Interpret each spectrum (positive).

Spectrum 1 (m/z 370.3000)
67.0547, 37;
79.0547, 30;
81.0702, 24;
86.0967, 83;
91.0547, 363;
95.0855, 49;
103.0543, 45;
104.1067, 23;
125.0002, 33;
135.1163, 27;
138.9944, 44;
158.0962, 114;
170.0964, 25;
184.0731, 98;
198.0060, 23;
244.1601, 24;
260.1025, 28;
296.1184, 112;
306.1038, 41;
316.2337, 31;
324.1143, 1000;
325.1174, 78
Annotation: By mass alone: 91.0547 C7H7+, 86.0967 C5H12N+. Commonly read as 91.0547 (benzyl or tropylium), though other structures fit. It comes off at 6.5 min.

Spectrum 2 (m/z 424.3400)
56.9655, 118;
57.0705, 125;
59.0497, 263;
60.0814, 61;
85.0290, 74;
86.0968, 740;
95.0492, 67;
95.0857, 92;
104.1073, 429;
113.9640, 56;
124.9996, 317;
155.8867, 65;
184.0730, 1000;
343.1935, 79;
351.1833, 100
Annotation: By mass alone: 104.1073 C5H14NO+, 95.0857 C7H11+, 86.0968 C5H12N+, 85.0290 C4H5O2+, 60.0814 C3H10N+, 59.0497 C3H7O+, 57.0705 C4H9+. Commonly read as 104.1073 (choline), though other structures fit. It comes off at 6.5 min.

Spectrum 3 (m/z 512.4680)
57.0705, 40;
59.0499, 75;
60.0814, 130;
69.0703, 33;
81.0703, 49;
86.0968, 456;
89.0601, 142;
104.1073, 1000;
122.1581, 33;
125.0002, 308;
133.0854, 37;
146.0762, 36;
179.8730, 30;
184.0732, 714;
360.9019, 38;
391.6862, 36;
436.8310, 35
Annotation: By mass alone: 104.1073 C5H14NO+, 89.0601 C4H9O2+, 86.0968 C5H12N+, 60.0814 C3H10N+, 59.0499 C3H7O+. Commonly read as 104.1073 (choline), though other structures fit. It comes off at 6.6 min.

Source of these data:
Organism: Papio
MS platform: Q Exactive
Preparation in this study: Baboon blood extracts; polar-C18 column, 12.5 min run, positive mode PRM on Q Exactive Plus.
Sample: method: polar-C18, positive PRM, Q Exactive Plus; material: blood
Dataset: Massive UTEP BB Pos PRM 04192019
Repository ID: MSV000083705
